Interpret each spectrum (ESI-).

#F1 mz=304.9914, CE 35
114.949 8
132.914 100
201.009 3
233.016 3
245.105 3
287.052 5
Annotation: Reads as inorganic or metal-containing ion. RT 951 s.

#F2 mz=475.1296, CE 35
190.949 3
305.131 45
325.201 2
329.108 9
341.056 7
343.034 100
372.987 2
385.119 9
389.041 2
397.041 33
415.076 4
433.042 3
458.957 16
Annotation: Candidate ion formulas, none certain: C24H22F3N2O3S- 0.54. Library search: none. RT 951 s.

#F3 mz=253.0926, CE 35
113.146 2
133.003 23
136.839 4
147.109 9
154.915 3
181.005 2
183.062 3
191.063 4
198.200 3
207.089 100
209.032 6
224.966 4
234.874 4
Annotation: Ion formula probably C9H17O8-. RT 953 s.

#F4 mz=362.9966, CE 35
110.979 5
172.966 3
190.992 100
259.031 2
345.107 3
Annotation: Reads as inorganic or metal-containing ion. A better scan would help confirm this. RT 962 s.

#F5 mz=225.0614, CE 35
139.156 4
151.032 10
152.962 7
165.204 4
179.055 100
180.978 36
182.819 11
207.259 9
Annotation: Ion formula probably C7H13O8-. RT 963 s.

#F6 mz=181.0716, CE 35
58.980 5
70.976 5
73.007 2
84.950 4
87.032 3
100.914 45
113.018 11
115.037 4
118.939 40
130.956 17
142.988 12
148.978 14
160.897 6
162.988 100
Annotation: Ion formula probably C6H13O6-. A better scan would help confirm this. Much of the strong signal is not assigned to this ion. The spectrum may be mixed. RT 970 s.

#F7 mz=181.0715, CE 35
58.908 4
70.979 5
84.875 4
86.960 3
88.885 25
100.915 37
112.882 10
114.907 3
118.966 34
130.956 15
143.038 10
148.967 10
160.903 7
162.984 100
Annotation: Ion formula probably C6H13O6-. A better scan would help confirm this. Much of the strong signal is not assigned to this ion. The spectrum may be mixed. RT 972 s.

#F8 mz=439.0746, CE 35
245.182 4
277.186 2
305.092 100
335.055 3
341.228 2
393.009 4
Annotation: Candidate ion formulas, none certain: C17H19N4O6S2- 0.26. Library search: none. RT 972 s.

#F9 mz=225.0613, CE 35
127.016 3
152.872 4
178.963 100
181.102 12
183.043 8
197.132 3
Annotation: Ion formula probably C7H13O8-. A better scan would help confirm this. Much of the strong signal is not assigned to this ion. The spectrum may be mixed. RT 972 s.

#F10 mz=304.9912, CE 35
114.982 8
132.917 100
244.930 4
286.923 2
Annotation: Reads as inorganic or metal-containing ion. RT 974 s.

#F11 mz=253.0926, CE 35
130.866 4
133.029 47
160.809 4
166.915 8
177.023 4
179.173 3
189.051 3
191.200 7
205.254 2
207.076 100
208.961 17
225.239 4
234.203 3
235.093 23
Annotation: Ion formula probably C9H17O8-. A better scan would help confirm this. Much of the strong signal is not assigned to this ion. RT 975 s.

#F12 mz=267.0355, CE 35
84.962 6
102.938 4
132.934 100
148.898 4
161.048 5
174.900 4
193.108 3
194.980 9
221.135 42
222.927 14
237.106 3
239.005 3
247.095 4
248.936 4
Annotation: Reads as inorganic or metal-containing ion. RT 975 s.

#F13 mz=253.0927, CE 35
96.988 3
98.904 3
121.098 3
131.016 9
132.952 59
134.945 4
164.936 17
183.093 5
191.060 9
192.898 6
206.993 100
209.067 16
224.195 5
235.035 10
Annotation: Ion formula probably C9H17O8-. Much of the strong signal is not assigned to this ion. RT 980 s.

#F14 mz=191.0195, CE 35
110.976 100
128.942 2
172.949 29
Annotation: Ion formula probably C6H7O7-. A better scan would help confirm this. Much of the strong signal is not assigned to this ion. RT 982 s.

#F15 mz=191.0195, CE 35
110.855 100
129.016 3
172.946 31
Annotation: Ion formula probably C6H7O7-. A better scan would help confirm this. Much of the strong signal is not assigned to this ion. The spectrum may be mixed. RT 985 s.

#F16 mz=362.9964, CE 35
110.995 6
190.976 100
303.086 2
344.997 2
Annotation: Reads as inorganic or metal-containing ion. RT 991 s.

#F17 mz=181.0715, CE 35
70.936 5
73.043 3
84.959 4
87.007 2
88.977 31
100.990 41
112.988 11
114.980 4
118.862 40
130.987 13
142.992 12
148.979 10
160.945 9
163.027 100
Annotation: Ion formula probably C6H13O6-. A better scan would help confirm this. Much of the strong signal is not assigned to this ion. RT 994 s.

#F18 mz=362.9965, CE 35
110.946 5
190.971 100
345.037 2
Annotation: Reads as inorganic or metal-containing ion. RT 994 s.

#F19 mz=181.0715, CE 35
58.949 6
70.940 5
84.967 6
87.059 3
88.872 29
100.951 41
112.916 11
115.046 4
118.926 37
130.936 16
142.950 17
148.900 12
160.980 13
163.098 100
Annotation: Ion formula probably C6H13O6-. Much of the strong signal is not assigned to this ion. RT 996 s.

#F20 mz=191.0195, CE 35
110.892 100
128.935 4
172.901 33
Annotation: Ion formula probably C6H7O7-. Much of the strong signal is not assigned to this ion. RT 1012 s.

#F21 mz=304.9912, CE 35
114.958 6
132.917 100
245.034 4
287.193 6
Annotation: Reads as inorganic or metal-containing ion. RT 1015 s.

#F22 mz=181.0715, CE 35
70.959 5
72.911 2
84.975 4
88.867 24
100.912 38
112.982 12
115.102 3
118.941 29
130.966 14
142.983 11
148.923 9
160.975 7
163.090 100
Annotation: Ion formula probably C6H13O6-. Much of the strong signal is not assigned to this ion. RT 1026 s.

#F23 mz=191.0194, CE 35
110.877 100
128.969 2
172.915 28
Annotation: Ion formula probably C6H7O7-. A better scan would help confirm this. Much of the strong signal is not assigned to this ion. RT 1034 s.

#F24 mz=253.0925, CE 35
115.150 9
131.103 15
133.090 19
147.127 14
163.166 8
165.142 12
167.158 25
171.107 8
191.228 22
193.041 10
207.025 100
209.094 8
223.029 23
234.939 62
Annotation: Ion formula probably C9H17O8-. A better scan would help confirm this. Much of the strong signal is not assigned to this ion. RT 1034 s.

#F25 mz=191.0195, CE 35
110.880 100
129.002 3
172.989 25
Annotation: Ion formula probably C6H7O7-. Much of the strong signal is not assigned to this ion. RT 1037 s.

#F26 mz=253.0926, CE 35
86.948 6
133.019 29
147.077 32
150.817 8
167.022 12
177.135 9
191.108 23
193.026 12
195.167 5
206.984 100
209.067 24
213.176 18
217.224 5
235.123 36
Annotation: Ion formula probably C9H17O8-. A better scan would help confirm this. Much of the strong signal is not assigned to this ion. RT 1037 s.

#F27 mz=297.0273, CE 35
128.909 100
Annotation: Reads as inorganic or metal-containing ion. RT 1042 s.

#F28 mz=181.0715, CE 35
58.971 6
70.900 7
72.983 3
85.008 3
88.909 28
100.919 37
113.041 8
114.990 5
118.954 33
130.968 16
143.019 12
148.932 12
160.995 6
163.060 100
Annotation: C6H13O6-; most likely C6H14O6 as [M-H]-. No structure assigned. Much of the strong signal is not assigned to this ion. RT 1051 s.

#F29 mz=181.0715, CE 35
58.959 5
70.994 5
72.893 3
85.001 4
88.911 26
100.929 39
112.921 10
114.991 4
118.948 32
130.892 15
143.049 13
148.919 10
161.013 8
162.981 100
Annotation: Ion formula probably C6H13O6-. A better scan would help confirm this. Much of the strong signal is not assigned to this ion. RT 1053 s.

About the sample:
Listed for the study as a whole: Petroselinum crispum, blank sample
Acquired on: LTQ-FT (Thermo Fisher Scientific)
Sample: treatment: cultivation shelf grown, 15N labeled; tissue: root; cultivar: Paramount
Dataset: LC-MS analysis of parsley
